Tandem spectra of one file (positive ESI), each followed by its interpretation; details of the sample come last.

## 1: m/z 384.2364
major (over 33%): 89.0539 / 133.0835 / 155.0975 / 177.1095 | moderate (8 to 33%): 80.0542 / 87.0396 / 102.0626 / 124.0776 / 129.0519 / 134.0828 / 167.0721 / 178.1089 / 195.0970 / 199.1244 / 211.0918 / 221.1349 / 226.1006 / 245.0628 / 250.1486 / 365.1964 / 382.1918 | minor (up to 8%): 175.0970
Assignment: Composition C18H35NNaO6+; not identified further. This ion alone may not settle the call. Much of the strong signal is not assigned to this ion. RT 2.8 min.

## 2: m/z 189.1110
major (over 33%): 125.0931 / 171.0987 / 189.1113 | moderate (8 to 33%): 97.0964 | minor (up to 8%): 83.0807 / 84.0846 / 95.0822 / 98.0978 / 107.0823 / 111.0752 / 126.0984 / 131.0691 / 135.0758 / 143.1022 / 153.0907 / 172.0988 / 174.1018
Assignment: Composition C9H17O4+; not identified further. This scan alone may not settle the call. RT 2.8 min.

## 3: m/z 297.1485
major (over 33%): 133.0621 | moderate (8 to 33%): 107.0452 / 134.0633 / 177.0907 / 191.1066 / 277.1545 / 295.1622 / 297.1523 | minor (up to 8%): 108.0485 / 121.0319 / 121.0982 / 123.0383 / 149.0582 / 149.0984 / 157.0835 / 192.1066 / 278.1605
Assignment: Composition C19H21O3+; not identified further. This scan alone may not settle the call. Much of the strong signal is not assigned to this ion. RT 2.8 min.

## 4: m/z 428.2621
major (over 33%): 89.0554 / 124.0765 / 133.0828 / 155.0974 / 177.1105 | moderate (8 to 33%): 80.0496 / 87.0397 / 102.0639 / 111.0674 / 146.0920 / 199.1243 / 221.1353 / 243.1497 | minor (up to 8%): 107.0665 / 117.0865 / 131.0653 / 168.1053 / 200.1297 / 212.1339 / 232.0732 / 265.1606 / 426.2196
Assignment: Small ions: 124.0765 C7H10NO+, 80.0496 C5H6N+. RT 2.8 min.

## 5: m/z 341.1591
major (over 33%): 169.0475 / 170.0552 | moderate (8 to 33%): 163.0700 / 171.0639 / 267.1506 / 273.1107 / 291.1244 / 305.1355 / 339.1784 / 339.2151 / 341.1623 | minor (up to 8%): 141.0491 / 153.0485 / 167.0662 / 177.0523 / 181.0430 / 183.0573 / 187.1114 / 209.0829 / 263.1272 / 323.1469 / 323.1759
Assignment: C17H25O7+; most likely C17H24O7 as [M+H]+. No structure assigned. RT 2.8 min.
Fragment ions: 169.0475 C8H9O4+; 171.0639 C8H11O4+; 187.1114 C13H15O+; 263.1272 C15H19O4+ (C2H6O3 lost); 273.1107 C16H17O4+ (CH8O3 lost); 291.1244 C16H19O5+ (CH6O2 lost); 305.1355 C17H21O5+ (2 H2O lost); 323.1469 C17H23O6+ (H2O lost)

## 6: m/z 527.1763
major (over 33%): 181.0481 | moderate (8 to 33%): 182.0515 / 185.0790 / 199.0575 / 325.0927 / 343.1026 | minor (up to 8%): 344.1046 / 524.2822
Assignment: Tentatively COc1cc(C(=O)OCC2OC(Oc3cc(OC)c(OC)c(OC)c3)C(O)C(O)C2O)cc(OC)c1O or a related isomer (C24H30O13, [M+H]+). Class: Tannins. RT 2.9 min.
Fragment ions: 181.0481 C9H9O4+; 185.0790 C9H13O4+; 199.0575 C9H11O5+; 325.0927 C15H17O8+; 343.1026 C15H19O9+
Possible structures for C24H30O13 [M+H]+ (probability): COc1cc(C(=O)OCC2OC(Oc3cc(OC)c(OC)c(OC)c3)C(O)C(O)C2O)cc(OC)c1O, p=0.12; COc1cc(OC)c(OC2OC(COC(=O)c3cc(OC)c(O)c(OC)c3)C(O)C(O)C2O)c(OC)c1 (in silico), p=0.04; something else, p=0.84

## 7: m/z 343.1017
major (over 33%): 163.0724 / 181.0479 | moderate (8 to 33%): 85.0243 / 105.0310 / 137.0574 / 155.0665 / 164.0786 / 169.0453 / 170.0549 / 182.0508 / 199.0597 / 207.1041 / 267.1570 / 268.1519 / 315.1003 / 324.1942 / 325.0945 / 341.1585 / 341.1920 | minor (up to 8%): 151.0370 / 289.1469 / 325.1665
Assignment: Best ion formula, uncertain: C15H19O9+. This scan alone may not settle the call. Much of the strong signal is not assigned to this ion. RT 2.9 min.

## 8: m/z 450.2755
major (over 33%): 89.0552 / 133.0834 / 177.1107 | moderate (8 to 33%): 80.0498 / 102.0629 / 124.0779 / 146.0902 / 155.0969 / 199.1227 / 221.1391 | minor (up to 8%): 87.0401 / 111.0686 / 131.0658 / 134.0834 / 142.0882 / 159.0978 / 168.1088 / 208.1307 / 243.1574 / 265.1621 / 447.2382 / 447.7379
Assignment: Small ions: 146.0902 C5H12N3O2+, 80.0498 C5H6N+. RT 2.9 min.

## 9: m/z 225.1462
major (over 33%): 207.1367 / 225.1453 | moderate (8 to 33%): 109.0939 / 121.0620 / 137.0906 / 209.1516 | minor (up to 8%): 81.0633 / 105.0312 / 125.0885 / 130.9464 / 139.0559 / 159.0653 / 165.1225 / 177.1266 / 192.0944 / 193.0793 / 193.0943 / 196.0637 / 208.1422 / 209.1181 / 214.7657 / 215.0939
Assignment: Composition C13H21O3+; not identified further. This scan alone may not settle the call. RT 2.9 min.

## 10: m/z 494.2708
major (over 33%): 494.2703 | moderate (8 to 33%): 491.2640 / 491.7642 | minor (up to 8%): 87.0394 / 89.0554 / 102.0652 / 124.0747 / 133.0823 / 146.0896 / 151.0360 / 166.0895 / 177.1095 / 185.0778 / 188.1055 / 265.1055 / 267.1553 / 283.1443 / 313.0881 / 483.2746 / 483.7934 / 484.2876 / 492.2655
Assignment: Best ion formula, uncertain: C26H40NO8+. This ion alone may not settle the call. RT 2.9 min.

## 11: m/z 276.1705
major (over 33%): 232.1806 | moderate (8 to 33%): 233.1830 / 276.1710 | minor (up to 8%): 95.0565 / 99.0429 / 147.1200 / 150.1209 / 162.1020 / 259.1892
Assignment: Composition C15H22N3O2+; not identified further. This scan alone may not settle the call. RT 2.9 min.
Fragment ions: 232.1806 C14H22N3+ (CO2 lost); 276.1710 C15H22N3O2+ precursor
Possible structures for C15H21N3O2 [M+H]+ (probability): CCCCCc1cccn1C(Cc1cnc[nH]1)C(=O)O (in silico), p=0.10; something else, p=0.90

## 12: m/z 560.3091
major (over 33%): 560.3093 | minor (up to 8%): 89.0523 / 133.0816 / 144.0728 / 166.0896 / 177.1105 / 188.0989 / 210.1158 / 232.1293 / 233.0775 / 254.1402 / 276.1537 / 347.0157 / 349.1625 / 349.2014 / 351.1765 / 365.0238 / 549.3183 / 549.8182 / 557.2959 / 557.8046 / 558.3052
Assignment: Best ion formula, uncertain: C27H46NO11+. This scan alone may not settle the call. RT 3.0 min.

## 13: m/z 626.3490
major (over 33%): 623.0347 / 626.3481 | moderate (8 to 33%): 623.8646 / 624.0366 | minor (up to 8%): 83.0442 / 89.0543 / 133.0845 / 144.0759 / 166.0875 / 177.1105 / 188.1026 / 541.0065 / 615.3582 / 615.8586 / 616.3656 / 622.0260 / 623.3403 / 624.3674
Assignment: Best ion formula, uncertain: C32H52NO11+. This scan alone may not settle the call. RT 3.0 min.

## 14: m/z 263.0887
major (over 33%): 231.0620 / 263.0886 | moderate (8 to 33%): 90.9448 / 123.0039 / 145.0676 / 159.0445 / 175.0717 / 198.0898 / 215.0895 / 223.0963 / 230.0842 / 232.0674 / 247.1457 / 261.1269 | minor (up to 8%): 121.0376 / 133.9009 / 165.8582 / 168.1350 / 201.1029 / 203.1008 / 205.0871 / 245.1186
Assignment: Best ion formula, uncertain: C12H16NaO5+. RT 3.0 min.

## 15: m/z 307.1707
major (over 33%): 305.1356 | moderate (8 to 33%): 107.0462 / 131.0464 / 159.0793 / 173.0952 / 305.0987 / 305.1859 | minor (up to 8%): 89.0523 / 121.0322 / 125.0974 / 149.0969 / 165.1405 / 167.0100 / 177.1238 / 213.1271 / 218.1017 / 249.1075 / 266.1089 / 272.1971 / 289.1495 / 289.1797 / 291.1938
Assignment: Composition C21H23O2+; not identified further. This scan alone may not settle the call. Much of the strong signal is not assigned to this ion. RT 3.0 min.

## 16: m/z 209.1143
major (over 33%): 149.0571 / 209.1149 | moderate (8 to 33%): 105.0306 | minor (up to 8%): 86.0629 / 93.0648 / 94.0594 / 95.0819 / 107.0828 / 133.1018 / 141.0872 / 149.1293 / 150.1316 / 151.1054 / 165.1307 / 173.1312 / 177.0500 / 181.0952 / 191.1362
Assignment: Best ion formula, uncertain: C10H18NaO3+. RT 3.1 min.
Fragment ions: 105.0306 C5H6NaO+; 149.0571 C7H10NaO2+ (C3H8O lost); 209.1149 C10H18NaO3+ precursor

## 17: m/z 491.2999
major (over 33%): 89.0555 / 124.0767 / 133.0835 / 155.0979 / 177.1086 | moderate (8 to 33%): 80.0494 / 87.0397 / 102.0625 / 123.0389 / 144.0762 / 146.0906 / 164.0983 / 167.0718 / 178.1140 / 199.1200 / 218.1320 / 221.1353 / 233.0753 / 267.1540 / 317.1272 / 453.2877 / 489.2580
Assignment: Small ions: 124.0767 C7H10NO+, 80.0494 C5H6N+. RT 3.1 min.

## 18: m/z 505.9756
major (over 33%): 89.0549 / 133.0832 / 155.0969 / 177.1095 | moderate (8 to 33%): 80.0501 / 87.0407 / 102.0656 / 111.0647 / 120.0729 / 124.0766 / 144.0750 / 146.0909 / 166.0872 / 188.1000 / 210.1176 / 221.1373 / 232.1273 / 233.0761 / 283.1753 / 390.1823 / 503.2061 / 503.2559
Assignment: Small ions: 124.0766 C7H10NO+, 111.0647 C4H7N4+, 80.0501 C5H6N+. RT 3.1 min.

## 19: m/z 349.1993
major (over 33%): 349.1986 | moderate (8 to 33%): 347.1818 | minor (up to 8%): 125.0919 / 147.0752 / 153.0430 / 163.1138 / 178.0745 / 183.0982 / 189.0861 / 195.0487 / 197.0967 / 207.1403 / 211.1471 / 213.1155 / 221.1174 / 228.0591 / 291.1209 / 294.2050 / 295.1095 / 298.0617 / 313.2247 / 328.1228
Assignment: Composition C20H29O5+; not identified further. This scan alone may not settle the call. RT 3.1 min.

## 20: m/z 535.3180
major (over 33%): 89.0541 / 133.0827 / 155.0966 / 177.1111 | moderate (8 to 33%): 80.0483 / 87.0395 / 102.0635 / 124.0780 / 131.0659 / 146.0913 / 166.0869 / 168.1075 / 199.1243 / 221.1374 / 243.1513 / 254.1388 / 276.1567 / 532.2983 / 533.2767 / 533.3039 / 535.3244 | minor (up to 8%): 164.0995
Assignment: Best ion formula, uncertain: C29H47N2O5S+. This ion alone may not settle the call. RT 3.1 min.

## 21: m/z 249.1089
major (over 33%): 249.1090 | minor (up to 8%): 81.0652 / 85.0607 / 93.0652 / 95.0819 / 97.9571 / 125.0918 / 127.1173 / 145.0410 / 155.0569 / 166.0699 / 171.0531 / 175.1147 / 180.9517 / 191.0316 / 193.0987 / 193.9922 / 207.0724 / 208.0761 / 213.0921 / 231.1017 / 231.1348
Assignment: Composition C12H18NaO4+; not identified further. This ion alone may not settle the call. RT 3.1 min.

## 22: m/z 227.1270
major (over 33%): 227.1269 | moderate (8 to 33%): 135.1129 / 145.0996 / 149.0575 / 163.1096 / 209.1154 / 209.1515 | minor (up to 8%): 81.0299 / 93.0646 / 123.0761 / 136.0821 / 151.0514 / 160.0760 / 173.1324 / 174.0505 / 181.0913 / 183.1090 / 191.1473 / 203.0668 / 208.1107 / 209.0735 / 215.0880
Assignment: Best ion formula, uncertain: C12H19O4+. RT 3.1 min.

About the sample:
Organism or sample type: Homo sapiens
Mass spectrometer: maXis
Clinical group: healthy
Material: skin
Dataset: DrugMetabolism
MassIVE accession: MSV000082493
